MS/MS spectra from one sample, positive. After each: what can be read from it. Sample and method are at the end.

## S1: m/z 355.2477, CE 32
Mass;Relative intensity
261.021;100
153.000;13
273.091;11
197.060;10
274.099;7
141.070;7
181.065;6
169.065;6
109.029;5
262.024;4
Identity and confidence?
Composition C20H35O5+; not identified further. This scan alone may not settle the call. Much of the strong signal is not assigned to this ion. The spectrum may be mixed. It comes off at 9.3 min.

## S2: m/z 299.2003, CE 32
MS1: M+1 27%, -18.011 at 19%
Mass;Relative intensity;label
299.199;100;precursor
281.189;18;
171.117;11;C13H15+
157.101;8;C12H13+
143.086;8;C11H11+
183.116;7;C14H15+
185.132;7;C14H17+
197.132;6;C15H17+
169.101;6;C13H13+
263.180;6;C20H23+
Identity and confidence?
Composition C20H27O2+; not identified further. Estimated probability 1.00. It comes off at 9.3 min.

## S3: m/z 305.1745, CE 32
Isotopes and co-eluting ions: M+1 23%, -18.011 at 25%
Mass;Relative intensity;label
269.150;100;
287.155;87;
159.117;75;C12H15+
131.086;65;C10H11+
218.870;64;
241.159;62;C17H21O+
220.884;51;
173.097;49;C12H13O+
145.101;47;C11H13+
119.086;47;C9H11+
What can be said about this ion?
Composition C18H25O4+; not identified further. Estimated probability 1.00. It comes off at 9.3 min.

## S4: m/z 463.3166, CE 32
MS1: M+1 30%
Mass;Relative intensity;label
463.317;100;precursor
363.229;12;C20H31N2O4+
318.207;9;C19H28NO3+
418.293;9;
84.081;6;C5H10N+
149.120;4;C10H15N+•
234.151;4;
236.155;3;
162.128;3;C11H16N+
334.240;3;C23H30N2+•
Annotation?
Tentative composition C26H43N2O5+. Estimated probability 0.63. It comes off at 9.3 min.

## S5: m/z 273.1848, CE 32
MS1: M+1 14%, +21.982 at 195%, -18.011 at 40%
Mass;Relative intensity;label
273.185;100;precursor
255.176;22;
155.086;16;C12H11+
129.070;15;C10H9+
145.101;13;C11H13+
131.086;12;C10H11+
171.116;12;C13H15+
95.086;8;C7H11+
211.149;7;C16H19+
237.166;7;
Best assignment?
Composition C18H25O2+; not identified further. Estimated probability 1.00. It comes off at 9.3 min.

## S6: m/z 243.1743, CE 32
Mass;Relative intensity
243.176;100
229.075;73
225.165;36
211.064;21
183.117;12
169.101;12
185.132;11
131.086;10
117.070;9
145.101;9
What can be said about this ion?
Losses from the precursor: H2O to 225.165. Small ions: 169.101 C13H13+, 145.101 C11H13+, 131.086 C10H11+, 117.070 C9H9+. Formula: undetermined. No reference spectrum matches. The spectrum may be mixed. It comes off at 9.3 min.

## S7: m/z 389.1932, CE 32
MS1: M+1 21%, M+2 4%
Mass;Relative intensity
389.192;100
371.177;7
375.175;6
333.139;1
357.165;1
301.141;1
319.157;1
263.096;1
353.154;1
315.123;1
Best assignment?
Tentative composition C20H30NaO6+. This scan alone may not settle the call. It comes off at 9.3 min.

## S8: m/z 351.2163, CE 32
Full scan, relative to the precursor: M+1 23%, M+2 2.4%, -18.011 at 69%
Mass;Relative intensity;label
315.195;100;C20H27O3+
297.185;83;C20H25O2+
333.205;56;
279.174;29;C20H23O+
95.086;25;C7H11+
131.086;22;C10H11+
81.070;20;C6H9+
145.101;19;C11H13+
159.081;18;C11H11O+
199.112;17;
What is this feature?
Likely formula C20H30O5 ([M+H]+, ion C20H31O5+). Estimated probability 0.74. It comes off at 9.3 min.

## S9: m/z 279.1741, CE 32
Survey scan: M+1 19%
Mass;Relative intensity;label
279.174;100;precursor
261.164;13;C20H21+
223.109;7;
195.117;6;C15H15+
235.149;5;C18H19+
197.133;5;C15H17+
251.185;5;
181.101;4;C14H13+
219.117;3;C17H15+
221.133;3;C17H17+
Which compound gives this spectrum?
Tentatively the lipid FA 20:8 (C20H24O2, [M+H-H2O]+). Estimated probability 0.54. It comes off at 9.3 min.

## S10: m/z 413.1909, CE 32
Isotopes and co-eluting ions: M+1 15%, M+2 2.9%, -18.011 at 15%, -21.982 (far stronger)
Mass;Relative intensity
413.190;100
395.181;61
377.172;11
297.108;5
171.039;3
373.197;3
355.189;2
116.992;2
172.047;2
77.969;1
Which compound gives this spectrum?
Losses from the precursor: H2O to 395.181. Formula: undetermined. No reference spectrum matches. It comes off at 9.3 min.

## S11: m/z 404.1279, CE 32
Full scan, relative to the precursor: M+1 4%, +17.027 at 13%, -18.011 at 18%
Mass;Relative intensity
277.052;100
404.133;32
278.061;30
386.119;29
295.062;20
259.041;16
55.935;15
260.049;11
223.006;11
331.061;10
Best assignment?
Reads as iron adduct ion (FeC17H31NO4Cl+). Estimated probability 0.86. It comes off at 9.3 min.

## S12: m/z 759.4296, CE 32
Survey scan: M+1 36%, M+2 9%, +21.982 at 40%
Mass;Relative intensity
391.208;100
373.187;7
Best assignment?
Tentative composition C40H64NaO12+. This ion alone may not settle the call. It comes off at 9.3 min.

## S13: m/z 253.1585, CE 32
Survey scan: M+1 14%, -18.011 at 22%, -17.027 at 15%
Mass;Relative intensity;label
253.158;100;precursor
225.166;9;
169.101;8;C13H13+
235.148;8;C18H19+
183.117;7;C14H15+
197.095;4;C14H13O+
209.132;3;C16H17+
211.148;3;C16H19+
197.133;3;C15H17+
211.110;3;
What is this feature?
Composition C18H21O+; not identified further. Estimated probability 0.99. It comes off at 9.4 min.

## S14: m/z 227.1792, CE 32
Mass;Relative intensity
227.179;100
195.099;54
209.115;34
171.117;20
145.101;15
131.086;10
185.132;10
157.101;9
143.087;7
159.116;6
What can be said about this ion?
Composition C17H23+; not identified further. This scan alone may not settle the call. The spectrum may be mixed. It comes off at 9.4 min.

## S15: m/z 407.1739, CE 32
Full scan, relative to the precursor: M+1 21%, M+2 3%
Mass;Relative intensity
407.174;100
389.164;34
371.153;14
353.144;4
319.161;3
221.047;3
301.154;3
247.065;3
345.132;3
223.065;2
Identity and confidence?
Losses from the precursor: H2O to 389.164, 2 H2O to 371.153. Formula: undetermined. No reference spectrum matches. It comes off at 9.4 min.

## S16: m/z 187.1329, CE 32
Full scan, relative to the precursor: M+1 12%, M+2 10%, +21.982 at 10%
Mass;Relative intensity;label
109.101;100;C8H13+
67.054;44;C5H7+
155.107;22;C9H15O2+
173.118;20;C9H17O3+
169.101;11;
145.102;11;
122.929;11;
159.117;10;
131.086;10;
172.991;10;
What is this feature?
Likely formula C10H18O3 ([M+H]+, ion C10H19O3+). Estimated probability 0.87. It comes off at 9.4 min.

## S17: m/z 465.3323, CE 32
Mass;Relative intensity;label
184.097;100;C9H14NO3+
447.295;90;
420.309;73;
138.091;71;C8H12NO+
185.100;56;
84.081;40;C5H10N+
139.095;31;
349.217;27;
336.254;24;C20H34NO3+
81.070;24;C6H9+
What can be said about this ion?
Tentative composition C26H45N2O5+. This scan alone may not settle the call. Estimated probability 0.86. The spectrum may be mixed. It comes off at 9.4 min.

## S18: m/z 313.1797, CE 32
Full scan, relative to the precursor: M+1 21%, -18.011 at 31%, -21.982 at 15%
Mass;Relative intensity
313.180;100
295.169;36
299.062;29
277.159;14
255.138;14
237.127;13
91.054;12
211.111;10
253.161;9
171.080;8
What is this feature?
Losses from the precursor: H2O to 295.169, 2 H2O to 277.159. Small ions: 91.054 C7H7+. Formula: undetermined. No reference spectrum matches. It comes off at 9.4 min.

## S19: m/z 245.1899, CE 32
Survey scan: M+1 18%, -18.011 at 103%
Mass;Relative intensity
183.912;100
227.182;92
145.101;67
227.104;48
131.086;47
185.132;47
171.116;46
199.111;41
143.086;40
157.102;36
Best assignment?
Small ions: 145.101 C11H13+, 143.086 C11H11+. Formula: undetermined. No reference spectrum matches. It comes off at 9.4 min.

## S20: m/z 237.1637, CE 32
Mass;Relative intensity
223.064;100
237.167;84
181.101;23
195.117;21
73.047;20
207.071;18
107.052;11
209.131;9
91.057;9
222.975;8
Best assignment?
Composition C18H21+; not identified further. This scan alone may not settle the call. The spectrum may be mixed. It comes off at 9.4 min.

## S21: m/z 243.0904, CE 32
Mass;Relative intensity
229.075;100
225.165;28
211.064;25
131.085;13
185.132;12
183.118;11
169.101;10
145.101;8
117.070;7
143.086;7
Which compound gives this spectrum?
Likely metal adduct ion. This scan alone may not settle the call. Estimated probability 0.87. The spectrum may be mixed. It comes off at 9.4 min.

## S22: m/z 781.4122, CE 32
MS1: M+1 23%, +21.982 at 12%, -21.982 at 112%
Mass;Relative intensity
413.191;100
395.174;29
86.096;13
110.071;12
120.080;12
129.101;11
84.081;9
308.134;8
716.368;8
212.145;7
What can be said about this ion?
Small ions: 86.096 C5H12N+, 84.081 C5H10N+. Formula: undetermined. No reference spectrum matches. It comes off at 9.4 min.

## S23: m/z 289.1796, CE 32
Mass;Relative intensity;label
85.028;100;C4H5O2+
86.032;37;
271.169;20;C18H23O2+
230.147;19;
131.086;9;C10H11+
60.081;8;
225.165;7;C17H21+
145.102;7;C11H13+
177.091;6;C11H13O2+
169.101;6;C13H13+
What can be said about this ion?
Tentative composition C18H25O3+. Estimated probability 0.78. The spectrum may be mixed. It comes off at 9.4 min.

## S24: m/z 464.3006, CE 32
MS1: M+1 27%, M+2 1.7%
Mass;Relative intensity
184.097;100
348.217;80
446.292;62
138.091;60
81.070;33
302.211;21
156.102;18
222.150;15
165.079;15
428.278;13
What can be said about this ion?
Small ions: 156.102 C8H14NO2+, 138.091 C8H12NO+, 81.070 C6H9+. Formula: undetermined. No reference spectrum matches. It comes off at 9.4 min.

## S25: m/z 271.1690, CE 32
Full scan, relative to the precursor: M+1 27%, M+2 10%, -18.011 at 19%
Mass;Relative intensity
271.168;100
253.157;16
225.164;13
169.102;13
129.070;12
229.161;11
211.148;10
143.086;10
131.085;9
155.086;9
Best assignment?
Losses from the precursor: CH2O2 to 225.164, C2H4O2 to 211.148. Small ions: 169.102 C13H13+, 143.086 C11H11+, 131.085 C10H11+, 129.070 C10H9+. Formula: undetermined. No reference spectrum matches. It comes off at 9.4 min.

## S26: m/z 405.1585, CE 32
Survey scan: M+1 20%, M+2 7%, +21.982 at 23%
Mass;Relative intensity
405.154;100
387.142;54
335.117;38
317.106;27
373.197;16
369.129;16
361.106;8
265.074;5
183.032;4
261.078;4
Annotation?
Reads as iron adduct ion (FeC14H36NO6Cl+). This scan alone may not settle the call. Estimated probability 0.80. It comes off at 9.4 min.

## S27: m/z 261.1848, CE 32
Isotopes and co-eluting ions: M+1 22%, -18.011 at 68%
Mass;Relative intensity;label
261.185;100;precursor
247.048;31;
243.177;18;
133.101;17;C10H13+
119.086;15;C9H11+
105.070;14;C8H9+
159.117;13;C12H15+
225.165;12;C17H21+
229.079;12;
145.101;12;C11H13+
Which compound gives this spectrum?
Composition C17H25O2+; not identified further. Estimated probability 0.99. It comes off at 9.4 min.

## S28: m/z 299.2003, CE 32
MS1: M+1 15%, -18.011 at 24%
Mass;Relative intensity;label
299.200;100;precursor
281.189;16;
171.117;13;C13H15+
143.086;11;C11H11+
201.128;11;C14H17O+
183.118;8;C14H15+
129.070;7;C10H9+
157.103;7;
185.130;6;
159.116;6;C12H15+
What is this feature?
Composition C20H27O2+; not identified further. Estimated probability 1.00. It comes off at 9.4 min.
Possible structures for C20H30O4 [M+H-2H2O]+ (probability): Prostaglandin J2, CCCCCC(O)C=CC1C(=O)C=CC1CC=CCCCC(=O)O 0.12; not listed 0.88

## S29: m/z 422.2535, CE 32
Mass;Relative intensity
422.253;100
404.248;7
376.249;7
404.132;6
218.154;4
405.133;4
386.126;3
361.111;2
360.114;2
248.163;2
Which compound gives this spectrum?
Tentative composition C23H36NO6+. The spectrum may be mixed. It comes off at 9.4 min.

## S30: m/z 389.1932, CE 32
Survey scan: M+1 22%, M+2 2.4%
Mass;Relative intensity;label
389.193;100;precursor
371.182;6;C20H28NaO5+
301.142;1;C16H22NaO4+
Annotation?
Likely formula C20H30O6 ([M+Na]+, ion C20H30NaO6+). Estimated probability 0.85. It comes off at 9.4 min.

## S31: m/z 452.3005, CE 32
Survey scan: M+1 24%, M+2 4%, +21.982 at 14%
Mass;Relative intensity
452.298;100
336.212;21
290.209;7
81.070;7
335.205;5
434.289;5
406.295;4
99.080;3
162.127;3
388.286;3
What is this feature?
Losses from the precursor: CH2O2 to 406.295. Small ions: 99.080 C6H11O+, 81.070 C6H9+. Formula: undetermined. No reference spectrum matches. It comes off at 9.4 min.

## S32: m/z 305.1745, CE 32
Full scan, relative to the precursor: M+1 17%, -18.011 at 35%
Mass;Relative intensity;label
269.149;100;
287.154;98;
218.869;94;
241.158;85;C17H21O+
131.085;79;C10H11+
220.884;74;
202.874;48;
145.102;48;C11H13+
259.169;44;C17H23O2+
129.070;41;C10H9+
Identity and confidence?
Composition C18H25O4+; not identified further. Estimated probability 1.00. It comes off at 9.4 min.

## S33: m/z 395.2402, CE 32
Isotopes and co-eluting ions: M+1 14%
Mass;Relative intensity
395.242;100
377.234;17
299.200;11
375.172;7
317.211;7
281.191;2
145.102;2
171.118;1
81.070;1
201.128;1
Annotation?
Composition C20H36NaO6+; not identified further. This scan alone may not settle the call. It comes off at 9.4 min.

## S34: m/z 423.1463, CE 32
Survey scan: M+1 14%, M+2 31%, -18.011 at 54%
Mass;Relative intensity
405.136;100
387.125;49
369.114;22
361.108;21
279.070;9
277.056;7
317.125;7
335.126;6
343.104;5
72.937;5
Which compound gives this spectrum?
Losses from the precursor: H2O to 405.136, 2 H2O to 387.125, 3 H2O to 369.114. Formula: undetermined. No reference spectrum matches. It comes off at 9.4 min.

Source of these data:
Organism or sample type: Homo sapiens
Acquired on: Thermo Q Exactive HF-X Orbitrap
Preparation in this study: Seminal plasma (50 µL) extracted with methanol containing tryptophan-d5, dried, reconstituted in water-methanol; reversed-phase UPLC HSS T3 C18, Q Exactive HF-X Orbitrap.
This injection: birth outcome: Not-live birth; clinical group: normal semen quality; material: seminal plasma; seminal quality: NSQ
Dataset: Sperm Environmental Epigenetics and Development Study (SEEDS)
